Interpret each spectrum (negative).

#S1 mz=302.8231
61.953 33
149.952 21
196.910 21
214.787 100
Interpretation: Likely inorganic or metal-containing ion. The spectrum may be mixed. Retention time: 578 s. Energy setting: 30.

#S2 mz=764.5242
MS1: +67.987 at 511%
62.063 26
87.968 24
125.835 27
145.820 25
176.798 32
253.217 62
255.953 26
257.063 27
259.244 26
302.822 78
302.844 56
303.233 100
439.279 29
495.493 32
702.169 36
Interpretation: Tentatively the lipid PE 38:5 (C43H76NO8P, [M-H]-). Much of the strong signal is not assigned to this ion. Retention time: 579 s. Energy setting: 30.

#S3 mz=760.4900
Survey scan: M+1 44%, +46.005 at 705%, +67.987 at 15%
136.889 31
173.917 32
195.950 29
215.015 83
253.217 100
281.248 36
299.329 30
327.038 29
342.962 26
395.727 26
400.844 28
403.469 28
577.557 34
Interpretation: Ion formula probably C43H71NO8P-. A better scan would help confirm this. Retention time: 579 s. Energy setting: 30.

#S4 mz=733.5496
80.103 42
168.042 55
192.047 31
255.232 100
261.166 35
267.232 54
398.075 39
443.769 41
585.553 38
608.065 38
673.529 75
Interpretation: Probably PE-Cer 35:1;O2, C37H75N2O6P, as [M+CH3COO]-. The spectrum may be mixed. Retention time: 579 s. Energy setting: 30.
Peaks: 168.042: C4H11NO4P-; 255.232: C16H31O2-; 267.232: C17H31O2-; 673.529: C37H74N2O6P- (C2H4O2 lost)

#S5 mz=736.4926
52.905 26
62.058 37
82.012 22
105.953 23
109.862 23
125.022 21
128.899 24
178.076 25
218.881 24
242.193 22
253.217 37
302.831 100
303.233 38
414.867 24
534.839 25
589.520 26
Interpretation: Ion formula C41H71NO8P-; adduct and structure open. A better scan would help confirm this. Much of the strong signal is not assigned to this ion. Retention time: 580 s. Energy setting: 30.

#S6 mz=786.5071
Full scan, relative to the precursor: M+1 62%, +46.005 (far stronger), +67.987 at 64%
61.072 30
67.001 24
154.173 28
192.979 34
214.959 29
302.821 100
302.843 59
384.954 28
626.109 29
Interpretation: Ion formula probably C45H73NO8P-. A better scan would help confirm this. Much of the strong signal is not assigned to this ion. Retention time: 582 s. Energy setting: 30.

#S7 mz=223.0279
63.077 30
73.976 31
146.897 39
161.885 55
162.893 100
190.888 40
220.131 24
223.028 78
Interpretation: Likely inorganic or metal-containing ion. Retention time: 582 s. Energy setting: 30.

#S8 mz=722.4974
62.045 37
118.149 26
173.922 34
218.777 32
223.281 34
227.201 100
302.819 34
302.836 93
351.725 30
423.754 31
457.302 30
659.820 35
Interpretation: Ion formula C37H73NO10P-; adduct and structure open. Much of the strong signal is not assigned to this ion. Retention time: 583 s. Energy setting: 30.

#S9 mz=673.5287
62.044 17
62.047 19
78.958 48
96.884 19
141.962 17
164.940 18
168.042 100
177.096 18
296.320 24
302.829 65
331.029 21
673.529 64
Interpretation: C37H74N2O6P-; most likely C37H75N2O6P as [M-H]-. No structure assigned. Retention time: 583 s. Energy setting: 30.

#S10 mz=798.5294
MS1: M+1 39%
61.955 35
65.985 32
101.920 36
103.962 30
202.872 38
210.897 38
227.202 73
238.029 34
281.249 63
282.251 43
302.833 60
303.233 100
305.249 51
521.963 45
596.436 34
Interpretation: Probably PC 34:4, C42H76NO8P, as [M+HCOO]-. Retention time: 584 s. Energy setting: 30.

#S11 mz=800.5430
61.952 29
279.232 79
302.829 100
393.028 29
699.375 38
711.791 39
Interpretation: Ion formula probably C43H79NO10P-. A better scan would help confirm this. Much of the strong signal is not assigned to this ion. Retention time: 587 s. Energy setting: 30.

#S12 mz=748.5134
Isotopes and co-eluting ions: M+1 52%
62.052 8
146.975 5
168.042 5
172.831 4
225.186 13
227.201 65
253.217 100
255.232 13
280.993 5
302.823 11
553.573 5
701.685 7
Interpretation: Ion formula probably C39H75NO10P-. Class: Glycerophospholipids. Retention time: 587 s. Energy setting: 30.
Peaks: 168.042: C4H11NO4P-; 225.186: C14H25O2-; 227.201: C14H27O2-; 253.217: C16H29O2-; 255.232: C16H31O2-

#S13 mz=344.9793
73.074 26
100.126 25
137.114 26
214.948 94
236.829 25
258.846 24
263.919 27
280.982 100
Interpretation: Likely inorganic or metal-containing ion. Retention time: 589 s. Energy setting: 30.

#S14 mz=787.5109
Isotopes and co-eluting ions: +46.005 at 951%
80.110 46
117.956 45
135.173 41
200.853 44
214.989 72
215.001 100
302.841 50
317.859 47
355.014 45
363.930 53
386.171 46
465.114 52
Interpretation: Ion formula probably C45H73NO8P-. The selected precursor is its M+1 isotope peak. Retention time: 593 s. Energy setting: 30.

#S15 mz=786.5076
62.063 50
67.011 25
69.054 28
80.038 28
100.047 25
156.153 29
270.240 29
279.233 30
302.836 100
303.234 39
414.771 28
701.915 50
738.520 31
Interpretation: Ion formula probably C45H73NO8P-. Much of the strong signal is not assigned to this ion. Retention time: 594 s. Energy setting: 30.

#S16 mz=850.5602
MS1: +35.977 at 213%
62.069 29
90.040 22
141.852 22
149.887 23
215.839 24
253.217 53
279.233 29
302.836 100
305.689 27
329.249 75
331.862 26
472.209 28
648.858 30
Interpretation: Ion formula probably C47H81NO10P-. Much of the strong signal is not assigned to this ion. Retention time: 594 s. Energy setting: 30.

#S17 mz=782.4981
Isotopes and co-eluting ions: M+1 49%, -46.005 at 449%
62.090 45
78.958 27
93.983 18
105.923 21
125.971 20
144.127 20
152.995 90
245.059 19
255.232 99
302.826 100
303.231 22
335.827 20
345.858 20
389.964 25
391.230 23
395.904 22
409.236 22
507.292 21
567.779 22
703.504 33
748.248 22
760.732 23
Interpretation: Ion formula probably C42H73NO10P-. Retention time: 594 s. Energy setting: 30.

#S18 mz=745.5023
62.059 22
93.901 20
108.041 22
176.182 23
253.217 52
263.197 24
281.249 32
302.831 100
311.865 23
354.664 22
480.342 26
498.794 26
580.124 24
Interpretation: Ion formula probably C40H74O10P-. Much of the strong signal is not assigned to this ion. The spectrum may be mixed. Retention time: 596 s. Energy setting: 30.

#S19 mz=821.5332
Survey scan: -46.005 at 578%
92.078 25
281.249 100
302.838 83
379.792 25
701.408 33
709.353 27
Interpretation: Ion formula C46H78O10P-; adduct and structure open. A better scan would help confirm this. Much of the strong signal is not assigned to this ion. Retention time: 597 s. Energy setting: 30.

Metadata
MS platform: Thermo Q Exactive HF-X Orbitrap
Method: data-dependent MS2, negative mode
Run type: pooled QC
This injection: chromatography: Reversed phase; Thermo Accucore C30 (150 x 2.1mm,2.6um); material: Hep3B Cells
Dataset: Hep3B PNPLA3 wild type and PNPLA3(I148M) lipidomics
